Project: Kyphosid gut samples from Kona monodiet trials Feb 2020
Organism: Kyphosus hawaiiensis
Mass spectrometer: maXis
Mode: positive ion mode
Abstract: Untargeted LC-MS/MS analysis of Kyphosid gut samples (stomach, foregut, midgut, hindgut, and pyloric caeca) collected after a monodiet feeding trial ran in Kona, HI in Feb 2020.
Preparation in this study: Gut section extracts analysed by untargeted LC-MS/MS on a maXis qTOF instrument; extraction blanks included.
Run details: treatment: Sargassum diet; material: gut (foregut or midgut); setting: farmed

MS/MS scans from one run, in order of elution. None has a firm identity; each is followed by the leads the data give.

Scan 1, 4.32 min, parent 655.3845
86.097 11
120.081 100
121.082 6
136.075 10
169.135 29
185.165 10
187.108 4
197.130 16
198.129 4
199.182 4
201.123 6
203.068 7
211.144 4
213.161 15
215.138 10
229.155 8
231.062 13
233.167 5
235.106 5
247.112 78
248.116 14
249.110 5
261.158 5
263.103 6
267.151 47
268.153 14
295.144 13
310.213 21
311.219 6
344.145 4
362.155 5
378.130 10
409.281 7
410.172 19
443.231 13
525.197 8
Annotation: Best ion formula, uncertain: C31H55N6O7S+.
Assigned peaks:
- 443.231 C20H35N4O5S+
- 410.172 C14H28N5O7S+
- 409.281 C21H37N4O4+
- 378.130 C17H20N3O7+
- 310.213 C16H28N3O3+
- 229.155 C11H21N2O3+
- 215.138 C10H19N2O3+
- 213.161 C11H21N2O2+
- 211.144 C11H19N2O2+
- 203.068 C8H7N6O+
- 201.123 C9H17N2O3+
- 187.108 C8H15N2O3+
- 185.165 C10H21N2O+
- 136.075 C8H10NO+
- 120.081 C8H10N+
- 86.097 C5H12N+

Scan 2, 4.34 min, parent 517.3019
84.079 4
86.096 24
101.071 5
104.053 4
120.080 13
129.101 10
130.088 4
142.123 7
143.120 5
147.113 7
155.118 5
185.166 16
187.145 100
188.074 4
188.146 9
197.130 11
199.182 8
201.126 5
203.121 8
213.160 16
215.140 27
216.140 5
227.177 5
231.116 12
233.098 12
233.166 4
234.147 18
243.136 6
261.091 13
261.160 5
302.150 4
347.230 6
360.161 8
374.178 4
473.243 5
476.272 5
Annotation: Fragments with one fitting formula: 120.080 C8H10N+, 86.096 C5H12N+. Often a marker: 86.096 (leucine or isoleucine immonium); isomers are possible.

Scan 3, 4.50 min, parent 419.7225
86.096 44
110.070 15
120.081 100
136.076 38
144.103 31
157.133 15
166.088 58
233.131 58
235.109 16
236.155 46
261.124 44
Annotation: Fragments with one fitting formula: 120.081 C8H10N+, 86.096 C5H12N+. Often a marker: 120.081 (phenylalanine immonium), 86.096 (leucine or isoleucine immonium); isomers are possible.

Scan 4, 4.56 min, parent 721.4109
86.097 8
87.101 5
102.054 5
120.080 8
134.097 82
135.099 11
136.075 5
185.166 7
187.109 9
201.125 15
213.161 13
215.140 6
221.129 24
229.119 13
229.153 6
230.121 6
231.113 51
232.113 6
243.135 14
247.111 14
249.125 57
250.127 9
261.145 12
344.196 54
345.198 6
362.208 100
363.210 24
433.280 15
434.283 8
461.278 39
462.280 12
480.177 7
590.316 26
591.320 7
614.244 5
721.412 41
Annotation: Best ion formula, uncertain: C35H57N6O10+.
Assigned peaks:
- 721.412 precursor
- 590.316 C29H44N5O8+
- 362.208 C19H28N3O4+
- 344.196 C19H26N3O3+
- 249.125 C16H15N3+•
- 247.111 C18H15O+
- 231.113 C13H15N2O2+
- 229.119 C11H13N6+
- 221.129 C12H17N2O2+
- 215.140 C10H19N2O3+
- 136.075 C8H10NO+
- 134.097 C9H12N+
- 120.080 C8H10N+
- 102.054 C4H8NO2+
- 86.097 C5H12N+

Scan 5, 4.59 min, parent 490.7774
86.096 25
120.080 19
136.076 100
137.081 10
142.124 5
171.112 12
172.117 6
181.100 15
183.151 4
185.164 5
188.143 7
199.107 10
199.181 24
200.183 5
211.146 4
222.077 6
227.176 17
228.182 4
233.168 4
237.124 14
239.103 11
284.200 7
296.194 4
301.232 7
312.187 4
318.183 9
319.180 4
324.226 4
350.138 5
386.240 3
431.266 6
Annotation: Fragments with one fitting formula: 120.080 C8H10N+, 86.096 C5H12N+. Often a marker: 120.080 (phenylalanine immonium), 86.096 (leucine or isoleucine immonium); isomers are possible.

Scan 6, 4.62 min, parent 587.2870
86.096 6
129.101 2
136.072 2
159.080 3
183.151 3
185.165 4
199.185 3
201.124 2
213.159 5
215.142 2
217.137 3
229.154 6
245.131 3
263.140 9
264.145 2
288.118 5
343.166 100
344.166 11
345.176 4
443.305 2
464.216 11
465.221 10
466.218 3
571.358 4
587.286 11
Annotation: Ion C33H39N4O6+, likely [M+H]+ of C33H38N4O6; structure open.
Assigned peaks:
- 587.286 precursor
- 464.216 C26H30N3O5+
- 344.166 C23H22NO2+
- 343.166 C19H23N2O4+
- 288.118 C11H18N3O6+
- 263.140 C14H19N2O3+
- 229.154 C11H21N2O3+
- 213.159 C11H21N2O2+
- 86.096 C5H12N+
Chance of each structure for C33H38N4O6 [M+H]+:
- Phycourobilin, C=CC1=C(C)C(CC2=NC(=Cc3[nH]c(CC4NC(=O)C(C)=C4C=C)c(C)c3CCC(=O)O)C(CCC(=O)O)=C2C)NC1=O (28%)
- other (72%)

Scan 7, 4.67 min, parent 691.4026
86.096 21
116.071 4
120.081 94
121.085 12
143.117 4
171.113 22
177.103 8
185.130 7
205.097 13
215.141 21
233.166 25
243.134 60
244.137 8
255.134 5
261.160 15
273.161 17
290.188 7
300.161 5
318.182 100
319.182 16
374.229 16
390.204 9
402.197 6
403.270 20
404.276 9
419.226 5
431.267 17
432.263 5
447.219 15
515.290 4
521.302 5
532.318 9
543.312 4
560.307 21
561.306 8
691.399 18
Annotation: [M+H]+ of C34H54N6O9; a weak lead is CCC(C)C(N)C(=O)NCC(=O)NC(Cc1ccccc1)C(=O)NC(C(=O)NC(C(=O)NC(CCC(=O)O)C(=O)O)C(C)CC)C(C)CC or something close to it.
Assigned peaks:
- 691.399 precursor
- 560.307 C28H42N5O7+
- 543.312 C24H43N6O8+
- 532.318 C32H42N3O4+
- 521.302 C31H41N2O5+
- 515.290 C32H39N2O4+
- 447.219 C17H31N6O8+
- 402.197 C16H28N5O7+
- 374.229 C17H32N3O6+
- 318.182 C17H24N3O3+
- 273.161 C16H21N2O2+
- 261.160 C15H21N2O2+
- 255.134 C12H19N2O4+
- 233.166 C14H21N2O+
- 215.141 C13H17N3+•
- 205.097 C11H13N2O2+
- 177.103 C10H13N2O+
- 171.113 C8H15N2O2+
- 120.081 C8H10N+
- 116.071 C5H10NO2+
- 86.096 C5H12N+

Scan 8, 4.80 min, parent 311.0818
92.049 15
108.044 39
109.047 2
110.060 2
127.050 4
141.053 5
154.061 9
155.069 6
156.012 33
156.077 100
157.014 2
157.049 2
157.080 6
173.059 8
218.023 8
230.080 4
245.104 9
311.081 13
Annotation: Likely Sulfadimethoxine, COc1cc(NS(=O)(=O)c2ccc(N)cc2)nc(OC)n1 (C12H14N4O4S, [M+H]+). Class: Benzene and substituted derivatives.
Assigned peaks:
- 311.081 precursor
- 245.104 C12H13N4O2+ loss of H2O2S
- 218.023 C6H8N3O4S+ loss of C6H7N
- 156.077 C6H10N3O2+
- 156.012 C6H6NO2S+
- 154.061 C6H8N3O2+
- 108.044 C6H6NO+
- 92.049 C6H6N+
Chance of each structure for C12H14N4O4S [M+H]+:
- Sulfadimethoxine, COc1cc(NS(=O)(=O)c2ccc(N)cc2)nc(OC)n1 (79%)
- sulphamoprine, COc1cc(OC)nc(NS(=O)(=O)c2ccc(N)cc2)n1 (9%)
- Sulfadoxine, COc1ncnc(NS(=O)(=O)c2ccc(N)cc2)c1OC (5%)
- other (7%)
